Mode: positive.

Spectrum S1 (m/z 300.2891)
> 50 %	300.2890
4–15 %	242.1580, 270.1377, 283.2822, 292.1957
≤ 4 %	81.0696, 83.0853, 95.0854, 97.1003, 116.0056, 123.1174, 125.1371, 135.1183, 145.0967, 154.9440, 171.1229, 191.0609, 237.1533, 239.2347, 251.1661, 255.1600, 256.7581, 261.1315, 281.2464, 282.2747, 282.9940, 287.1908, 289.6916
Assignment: The ion is C18H38NO2+. tR 533 s.

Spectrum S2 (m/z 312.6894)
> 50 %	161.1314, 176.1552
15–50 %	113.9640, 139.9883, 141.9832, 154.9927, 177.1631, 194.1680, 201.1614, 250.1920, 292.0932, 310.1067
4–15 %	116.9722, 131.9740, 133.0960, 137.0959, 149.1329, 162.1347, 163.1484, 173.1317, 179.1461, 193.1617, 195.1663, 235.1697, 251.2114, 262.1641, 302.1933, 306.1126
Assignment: Unknown. tR 536 s.

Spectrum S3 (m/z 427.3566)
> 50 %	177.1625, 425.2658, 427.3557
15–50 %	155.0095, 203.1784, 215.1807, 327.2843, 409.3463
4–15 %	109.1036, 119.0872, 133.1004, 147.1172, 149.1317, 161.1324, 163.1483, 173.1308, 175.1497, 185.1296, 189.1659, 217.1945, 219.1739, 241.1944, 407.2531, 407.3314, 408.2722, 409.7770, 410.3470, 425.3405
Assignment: The ion is C29H47O2+. tR 537 s.

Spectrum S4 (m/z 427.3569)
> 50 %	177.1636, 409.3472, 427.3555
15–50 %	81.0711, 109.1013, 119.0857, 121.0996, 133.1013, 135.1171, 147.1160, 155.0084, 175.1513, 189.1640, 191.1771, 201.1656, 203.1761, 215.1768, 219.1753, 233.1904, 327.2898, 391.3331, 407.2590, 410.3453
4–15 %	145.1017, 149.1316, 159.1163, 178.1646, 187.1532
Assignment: The ion is C29H47O2+. A better scan would help confirm this. tR 534 s.

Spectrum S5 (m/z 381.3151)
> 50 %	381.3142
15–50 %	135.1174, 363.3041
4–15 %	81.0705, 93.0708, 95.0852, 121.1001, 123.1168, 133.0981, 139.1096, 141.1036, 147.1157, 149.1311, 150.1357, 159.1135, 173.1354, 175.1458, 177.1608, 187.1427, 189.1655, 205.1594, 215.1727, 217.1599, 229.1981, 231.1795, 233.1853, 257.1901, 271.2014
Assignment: Best ion formula, uncertain: C27H41O+. A better scan would help confirm this. tR 532 s.

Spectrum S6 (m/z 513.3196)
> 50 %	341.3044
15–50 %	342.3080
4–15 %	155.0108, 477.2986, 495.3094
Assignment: Likely the lipid LPG 18:0 (C24H49O9P, [M+H]+). tR 541 s.
Peak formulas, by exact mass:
  m/z 495.3094 C24H48O8P+ (loss of H2O)
  m/z 477.2986 C24H46O7P+ (loss of 2 H2O)
  m/z 341.3044 C21H41O3+
  m/z 155.0108 C3H8O5P+

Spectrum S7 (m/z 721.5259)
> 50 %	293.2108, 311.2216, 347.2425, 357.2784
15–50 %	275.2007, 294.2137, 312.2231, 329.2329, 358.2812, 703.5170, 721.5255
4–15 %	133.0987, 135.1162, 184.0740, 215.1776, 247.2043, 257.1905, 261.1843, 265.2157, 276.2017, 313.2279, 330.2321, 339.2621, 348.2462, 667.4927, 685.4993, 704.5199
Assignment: Mass differences fit H2O to 703.5170. Low-mass fragments fit 135.1162 C10H15+. tR 540 s.

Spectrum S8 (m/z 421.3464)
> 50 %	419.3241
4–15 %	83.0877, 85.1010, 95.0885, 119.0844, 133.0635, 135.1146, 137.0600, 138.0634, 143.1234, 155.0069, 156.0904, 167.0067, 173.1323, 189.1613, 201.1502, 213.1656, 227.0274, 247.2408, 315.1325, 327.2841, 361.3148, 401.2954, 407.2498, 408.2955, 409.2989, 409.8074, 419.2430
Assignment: Best ion formula, uncertain: C30H45O+. A better scan would help confirm this. Some main peaks are unassigned, so the spectrum may be mixed. tR 534 s.

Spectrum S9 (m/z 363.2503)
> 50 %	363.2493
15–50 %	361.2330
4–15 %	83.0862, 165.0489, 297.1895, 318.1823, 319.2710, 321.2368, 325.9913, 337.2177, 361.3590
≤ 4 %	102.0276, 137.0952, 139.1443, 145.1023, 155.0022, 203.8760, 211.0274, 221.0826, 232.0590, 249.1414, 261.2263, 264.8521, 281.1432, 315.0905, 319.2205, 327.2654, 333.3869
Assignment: Best ion formula, uncertain: C20H36NaO4+. tR 537 s.

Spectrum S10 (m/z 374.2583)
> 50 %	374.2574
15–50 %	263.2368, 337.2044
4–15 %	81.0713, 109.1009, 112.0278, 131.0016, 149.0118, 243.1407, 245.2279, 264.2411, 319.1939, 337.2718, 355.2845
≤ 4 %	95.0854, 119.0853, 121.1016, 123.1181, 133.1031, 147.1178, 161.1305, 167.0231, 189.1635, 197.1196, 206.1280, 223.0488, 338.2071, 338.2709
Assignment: Low-mass fragments fit 121.1016 C9H13+, 119.0853 C9H11+, 109.1009 C8H13+, 95.0854 C7H11+. tR 544 s.

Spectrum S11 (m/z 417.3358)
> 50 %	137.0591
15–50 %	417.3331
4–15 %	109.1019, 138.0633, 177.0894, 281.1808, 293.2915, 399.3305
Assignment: The ion is C27H45O3+. tR 535 s.
Chance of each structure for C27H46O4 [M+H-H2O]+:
  [16]-Gingerol, CCCCCCCCCCCCCCCC(O)CC(=O)CCc1ccc(O)c(OC)c1, p=20%
  other, p=80%
Peak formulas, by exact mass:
  m/z 417.3331 C27H45O3+ precursor
  m/z 137.0591 C8H9O2+
  m/z 109.1019 C8H13+

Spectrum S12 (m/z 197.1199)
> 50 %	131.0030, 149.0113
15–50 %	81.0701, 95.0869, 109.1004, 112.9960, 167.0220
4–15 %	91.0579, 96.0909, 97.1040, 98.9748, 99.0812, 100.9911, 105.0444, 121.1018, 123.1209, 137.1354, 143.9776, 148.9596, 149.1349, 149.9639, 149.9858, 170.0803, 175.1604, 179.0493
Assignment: No confident match or formula. tR 543 s.

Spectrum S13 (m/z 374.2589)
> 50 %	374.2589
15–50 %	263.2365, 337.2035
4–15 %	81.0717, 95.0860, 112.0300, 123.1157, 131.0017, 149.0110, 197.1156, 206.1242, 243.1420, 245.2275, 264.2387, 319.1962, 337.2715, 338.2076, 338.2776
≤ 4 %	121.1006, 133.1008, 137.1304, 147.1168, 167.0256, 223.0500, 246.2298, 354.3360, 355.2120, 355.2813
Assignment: Low-mass fragments fit 147.1168 C11H15+, 133.1008 C10H13+, 121.1006 C9H13+, 95.0860 C7H11+. tR 543 s.

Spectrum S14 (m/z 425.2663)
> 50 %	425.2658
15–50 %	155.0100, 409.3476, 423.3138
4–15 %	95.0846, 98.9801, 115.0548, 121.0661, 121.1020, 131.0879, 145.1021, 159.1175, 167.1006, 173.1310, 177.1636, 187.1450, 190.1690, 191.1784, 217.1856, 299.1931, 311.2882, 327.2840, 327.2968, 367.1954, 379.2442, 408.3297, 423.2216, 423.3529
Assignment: Tentatively the lipid LPA 17:0 (C20H41O7P, [M+H]+). tR 538 s.

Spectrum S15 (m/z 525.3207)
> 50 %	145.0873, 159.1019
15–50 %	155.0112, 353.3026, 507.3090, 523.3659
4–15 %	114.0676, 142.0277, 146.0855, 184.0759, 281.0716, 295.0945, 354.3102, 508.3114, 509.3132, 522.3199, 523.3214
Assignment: Best ion formula, uncertain: C25H50O9P+. A better scan would help confirm this. tR 539 s.
Peak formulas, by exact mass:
  m/z 507.3090 C25H48O8P+ (loss of H2O)
  m/z 353.3026 C22H41O3+
  m/z 295.0945 C11H20O7P+
  m/z 159.1019 C8H15O3+

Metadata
Sample origin: Mus musculus
Mass spectrometer: maXis
Preparation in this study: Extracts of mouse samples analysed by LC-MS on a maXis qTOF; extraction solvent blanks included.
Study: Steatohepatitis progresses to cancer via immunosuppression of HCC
